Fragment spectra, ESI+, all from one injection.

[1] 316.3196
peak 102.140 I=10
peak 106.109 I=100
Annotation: Ion formula probably C19H42NO2+. A better scan would help confirm this. Some main peaks are unassigned, so the spectrum may be mixed. RT = 681 s

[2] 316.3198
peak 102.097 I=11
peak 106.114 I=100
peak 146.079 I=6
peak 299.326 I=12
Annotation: Ion formula probably C19H42NO2+. A better scan would help confirm this. Some main peaks are unassigned, so the spectrum may be mixed. RT = 683 s

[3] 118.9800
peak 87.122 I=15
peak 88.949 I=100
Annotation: Reads as inorganic or metal-containing ion. A better scan would help confirm this. Confidence 0.78. RT = 681 s

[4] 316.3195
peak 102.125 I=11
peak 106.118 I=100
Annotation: Ion formula probably C19H42NO2+. A better scan would help confirm this. Some main peaks are unassigned, so the spectrum may be mixed. RT = 680 s

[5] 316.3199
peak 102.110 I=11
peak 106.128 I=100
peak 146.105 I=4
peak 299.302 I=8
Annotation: Ion formula probably C19H42NO2+. A better scan would help confirm this. Some main peaks are unassigned, so the spectrum may be mixed. RT = 684 s

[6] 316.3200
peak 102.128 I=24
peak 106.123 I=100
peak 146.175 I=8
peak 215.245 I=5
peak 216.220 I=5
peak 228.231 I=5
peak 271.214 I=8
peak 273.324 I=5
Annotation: Ion formula probably C19H42NO2+. A better scan would help confirm this. Some main peaks are unassigned, so the spectrum may be mixed. RT = 687 s

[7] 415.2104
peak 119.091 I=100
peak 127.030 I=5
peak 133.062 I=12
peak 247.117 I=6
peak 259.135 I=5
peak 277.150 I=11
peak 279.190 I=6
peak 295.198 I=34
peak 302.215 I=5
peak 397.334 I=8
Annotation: Ion formula probably C24H31O6+. A better scan would help confirm this. RT = 686 s

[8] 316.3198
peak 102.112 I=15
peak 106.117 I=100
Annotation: Ion formula probably C19H42NO2+. A better scan would help confirm this. Some main peaks are unassigned, so the spectrum may be mixed. RT = 685 s

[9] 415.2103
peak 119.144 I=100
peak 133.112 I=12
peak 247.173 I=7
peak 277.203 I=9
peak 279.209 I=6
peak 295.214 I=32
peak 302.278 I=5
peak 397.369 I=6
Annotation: Ion formula probably C22H32NaO6+. A better scan would help confirm this. Some main peaks are unassigned, so the spectrum may be mixed. RT = 685 s

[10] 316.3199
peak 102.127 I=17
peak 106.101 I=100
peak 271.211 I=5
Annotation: Ion formula probably C19H42NO2+. A better scan would help confirm this. Some main peaks are unassigned, so the spectrum may be mixed. RT = 686 s

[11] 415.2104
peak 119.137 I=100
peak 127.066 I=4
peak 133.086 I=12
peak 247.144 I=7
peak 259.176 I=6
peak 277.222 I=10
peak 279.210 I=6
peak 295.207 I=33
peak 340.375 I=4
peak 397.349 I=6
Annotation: Ion formula probably C24H31O6+. A better scan would help confirm this. Some main peaks are unassigned, so the spectrum may be mixed. RT = 684 s

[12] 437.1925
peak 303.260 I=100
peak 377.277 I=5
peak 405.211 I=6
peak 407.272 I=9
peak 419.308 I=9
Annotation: Ion formula probably C24H30NaO6+. Another ion of the same compound would help confirm this. Some main peaks are unassigned, so the spectrum may be mixed. RT = 688 s

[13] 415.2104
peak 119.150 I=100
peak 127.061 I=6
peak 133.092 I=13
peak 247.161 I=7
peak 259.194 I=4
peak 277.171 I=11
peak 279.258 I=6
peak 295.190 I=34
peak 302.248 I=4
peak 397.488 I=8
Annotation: Ion formula probably C24H31O6+. A better scan would help confirm this. Some main peaks are unassigned, so the spectrum may be mixed. RT = 684 s

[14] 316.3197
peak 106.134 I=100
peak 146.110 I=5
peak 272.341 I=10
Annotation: Ion formula probably C19H42NO2+. A better scan would help confirm this. Some main peaks are unassigned, so the spectrum may be mixed. RT = 679 s

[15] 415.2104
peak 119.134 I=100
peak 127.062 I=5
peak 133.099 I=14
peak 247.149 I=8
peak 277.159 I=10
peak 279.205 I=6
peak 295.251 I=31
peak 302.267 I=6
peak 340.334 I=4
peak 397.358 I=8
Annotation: Ion formula probably C24H31O6+. A better scan would help confirm this. Some main peaks are unassigned, so the spectrum may be mixed. RT = 687 s

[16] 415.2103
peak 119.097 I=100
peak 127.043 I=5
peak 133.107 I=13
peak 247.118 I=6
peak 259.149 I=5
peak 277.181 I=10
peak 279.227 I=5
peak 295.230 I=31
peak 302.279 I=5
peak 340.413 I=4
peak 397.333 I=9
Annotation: Ion formula probably C22H32NaO6+. A better scan would help confirm this. Some main peaks are unassigned, so the spectrum may be mixed. RT = 683 s

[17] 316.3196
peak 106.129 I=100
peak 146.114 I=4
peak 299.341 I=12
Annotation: Ion formula probably C19H42NO2+. A better scan would help confirm this. Some main peaks are unassigned, so the spectrum may be mixed. RT = 682 s

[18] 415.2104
peak 119.085 I=100 = C9H11+
peak 127.024 I=6 = C2H7O6+
peak 133.054 I=12
peak 247.105 I=7
peak 259.141 I=5
peak 277.142 I=9 = C16H21O4+ (C8H10O2 lost)
peak 279.201 I=5
peak 295.158 I=32
peak 302.212 I=6
peak 359.170 I=6
peak 397.310 I=9
Annotation: Ion formula probably C24H31O6+. A better scan would help confirm this. Confidence 0.76. RT = 688 s

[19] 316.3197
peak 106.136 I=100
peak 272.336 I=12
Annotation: Ion formula probably C19H42NO2+. A better scan would help confirm this. Some main peaks are unassigned, so the spectrum may be mixed. RT = 682 s

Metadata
Sample origin: Homo sapiens
Instrument: LTQ Orbitrap Velos (Thermo Scientific)
Preparation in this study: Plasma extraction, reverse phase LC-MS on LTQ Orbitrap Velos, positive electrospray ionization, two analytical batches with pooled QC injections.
This injection: material: maternal plasma
Study: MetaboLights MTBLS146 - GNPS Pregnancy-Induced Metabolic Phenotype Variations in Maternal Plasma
